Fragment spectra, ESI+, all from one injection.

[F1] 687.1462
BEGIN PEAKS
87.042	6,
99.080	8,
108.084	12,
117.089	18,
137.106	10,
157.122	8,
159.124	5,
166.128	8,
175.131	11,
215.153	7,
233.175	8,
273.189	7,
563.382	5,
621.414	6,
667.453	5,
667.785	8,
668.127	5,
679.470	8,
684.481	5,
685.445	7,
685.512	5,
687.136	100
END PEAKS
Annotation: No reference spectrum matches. Formula: undetermined. RT 9.7 min.

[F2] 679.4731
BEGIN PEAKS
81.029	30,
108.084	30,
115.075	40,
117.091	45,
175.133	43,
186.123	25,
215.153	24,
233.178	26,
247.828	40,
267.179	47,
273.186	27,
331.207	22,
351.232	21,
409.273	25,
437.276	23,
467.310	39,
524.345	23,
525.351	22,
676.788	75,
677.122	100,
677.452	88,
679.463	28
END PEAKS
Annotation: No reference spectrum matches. Formula: undetermined. By mass alone: 117.091 C6H13O2+, 115.075 C6H11O2+. RT 9.7 min.

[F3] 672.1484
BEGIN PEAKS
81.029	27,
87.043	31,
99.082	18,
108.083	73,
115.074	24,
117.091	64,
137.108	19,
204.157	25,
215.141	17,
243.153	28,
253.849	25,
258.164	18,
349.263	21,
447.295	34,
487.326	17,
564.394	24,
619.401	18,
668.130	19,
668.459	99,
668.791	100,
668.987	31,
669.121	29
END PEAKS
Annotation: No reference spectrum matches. Formula: undetermined. By mass alone: 137.108 C8H13N2+, 117.091 C6H13O2+. RT 9.7 min.

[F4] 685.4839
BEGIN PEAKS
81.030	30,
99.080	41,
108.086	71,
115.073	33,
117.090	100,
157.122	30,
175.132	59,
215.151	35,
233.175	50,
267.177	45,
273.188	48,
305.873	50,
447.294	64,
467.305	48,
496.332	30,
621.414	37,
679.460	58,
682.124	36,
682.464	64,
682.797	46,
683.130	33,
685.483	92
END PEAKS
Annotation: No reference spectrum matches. Formula: undetermined. By mass alone: 157.122 C9H17O2+, 99.080 C6H11O+. RT 9.7 min.

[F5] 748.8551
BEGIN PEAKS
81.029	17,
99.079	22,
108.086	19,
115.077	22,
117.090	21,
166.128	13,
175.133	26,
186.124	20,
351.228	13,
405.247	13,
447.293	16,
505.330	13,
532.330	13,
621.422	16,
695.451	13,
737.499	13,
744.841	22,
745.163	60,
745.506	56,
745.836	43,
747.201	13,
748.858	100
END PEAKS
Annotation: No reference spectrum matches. Formula: undetermined. RT 9.8 min.

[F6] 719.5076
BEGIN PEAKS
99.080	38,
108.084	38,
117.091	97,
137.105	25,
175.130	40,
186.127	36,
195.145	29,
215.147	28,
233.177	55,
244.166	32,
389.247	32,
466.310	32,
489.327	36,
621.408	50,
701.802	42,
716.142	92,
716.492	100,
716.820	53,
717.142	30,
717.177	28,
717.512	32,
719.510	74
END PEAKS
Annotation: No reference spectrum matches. Formula: undetermined. By mass alone: 117.091 C6H13O2+, 99.080 C6H11O+. RT 9.8 min.

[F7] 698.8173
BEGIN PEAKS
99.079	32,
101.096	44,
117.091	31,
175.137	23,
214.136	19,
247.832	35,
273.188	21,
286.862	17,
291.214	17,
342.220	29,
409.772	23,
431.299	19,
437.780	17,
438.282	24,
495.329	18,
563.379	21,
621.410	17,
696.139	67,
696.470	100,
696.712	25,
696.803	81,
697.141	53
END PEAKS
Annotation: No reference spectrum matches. Formula: undetermined. By mass alone: 117.091 C6H13O2+, 101.096 C6H13O+. RT 9.9 min.

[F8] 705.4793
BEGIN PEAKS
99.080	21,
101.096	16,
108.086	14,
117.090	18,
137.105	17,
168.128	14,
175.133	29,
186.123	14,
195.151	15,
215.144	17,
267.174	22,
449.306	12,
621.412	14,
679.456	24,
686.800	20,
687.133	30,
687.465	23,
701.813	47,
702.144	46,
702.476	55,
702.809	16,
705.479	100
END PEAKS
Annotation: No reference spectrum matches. Formula: undetermined. By mass alone: 101.096 C6H13O+, 99.080 C6H11O+. RT 9.9 min.

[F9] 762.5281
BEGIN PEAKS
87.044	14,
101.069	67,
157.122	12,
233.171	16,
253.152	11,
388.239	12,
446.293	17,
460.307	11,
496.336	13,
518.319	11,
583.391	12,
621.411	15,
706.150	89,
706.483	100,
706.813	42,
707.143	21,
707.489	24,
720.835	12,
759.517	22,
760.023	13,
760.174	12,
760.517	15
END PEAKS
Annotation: Ion formula probably C40H77NO10P+. A better scan would help confirm this. RT 10.0 min.

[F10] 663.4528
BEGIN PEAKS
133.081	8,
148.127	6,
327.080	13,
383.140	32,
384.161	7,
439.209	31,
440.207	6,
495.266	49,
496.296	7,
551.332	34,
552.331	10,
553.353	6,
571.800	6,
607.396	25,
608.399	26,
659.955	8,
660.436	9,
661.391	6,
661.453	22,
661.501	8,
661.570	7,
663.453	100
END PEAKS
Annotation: [M+H]+ of C42H63O4P, probably Tris(2,4-di-tert-butylphenyl)phosphate, CC(C)(C)c1ccc(OP(=O)(Oc2ccc(C(C)(C)C)cc2C(C)(C)C)Oc2ccc(C(C)(C)C)cc2C(C)(C)C)c(C(C)(C)C)c1. RT 10.0 min.

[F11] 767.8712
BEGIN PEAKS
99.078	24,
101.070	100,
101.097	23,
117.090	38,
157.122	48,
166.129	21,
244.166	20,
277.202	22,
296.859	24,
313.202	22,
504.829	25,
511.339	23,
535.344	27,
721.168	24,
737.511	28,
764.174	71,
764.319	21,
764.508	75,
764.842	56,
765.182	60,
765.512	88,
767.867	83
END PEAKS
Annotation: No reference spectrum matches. Formula: undetermined. By mass alone: 157.122 C9H17O2+, 101.070 C4H9N2O+. RT 10.0 min.

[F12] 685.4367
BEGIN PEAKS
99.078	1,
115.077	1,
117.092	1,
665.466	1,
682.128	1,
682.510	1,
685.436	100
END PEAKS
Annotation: Ion formula C42H63NaO4P+; adduct and structure open. This ion alone may not settle the call. RT 10.1 min.

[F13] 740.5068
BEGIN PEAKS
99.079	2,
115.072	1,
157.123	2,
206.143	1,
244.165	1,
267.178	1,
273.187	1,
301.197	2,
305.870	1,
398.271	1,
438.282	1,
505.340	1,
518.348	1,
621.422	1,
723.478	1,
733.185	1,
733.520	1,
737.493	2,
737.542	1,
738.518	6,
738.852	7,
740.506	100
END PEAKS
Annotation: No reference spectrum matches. Formula: undetermined. Precursor loses NH3 to 723.478. By mass alone: 157.123 C9H17O2+. RT 10.2 min.

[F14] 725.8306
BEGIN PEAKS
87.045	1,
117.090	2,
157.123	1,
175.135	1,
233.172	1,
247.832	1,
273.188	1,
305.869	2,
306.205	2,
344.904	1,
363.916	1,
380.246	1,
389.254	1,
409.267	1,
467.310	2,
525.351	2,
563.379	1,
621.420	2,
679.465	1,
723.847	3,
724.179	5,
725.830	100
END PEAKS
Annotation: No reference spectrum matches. Formula: undetermined. By mass alone: 157.123 C9H17O2+, 87.045 C4H7O2+. RT 10.3 min.

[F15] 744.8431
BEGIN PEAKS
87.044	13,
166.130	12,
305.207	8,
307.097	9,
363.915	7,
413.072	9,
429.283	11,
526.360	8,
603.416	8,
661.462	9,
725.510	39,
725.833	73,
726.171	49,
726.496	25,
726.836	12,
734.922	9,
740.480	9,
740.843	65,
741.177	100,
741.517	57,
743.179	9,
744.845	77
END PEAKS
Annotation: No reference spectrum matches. Formula: undetermined. By mass alone: 87.044 C4H7O2+. RT 10.3 min.

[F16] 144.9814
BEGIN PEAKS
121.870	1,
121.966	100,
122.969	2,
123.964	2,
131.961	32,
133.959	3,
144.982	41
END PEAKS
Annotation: Likely inorganic or metal-containing ion. Estimated probability 0.80. RT 10.4 min.

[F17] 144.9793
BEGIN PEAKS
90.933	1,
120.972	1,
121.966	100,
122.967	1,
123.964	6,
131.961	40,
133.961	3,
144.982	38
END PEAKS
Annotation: Likely inorganic or metal-containing ion. Estimated probability 0.80. RT 10.5 min.
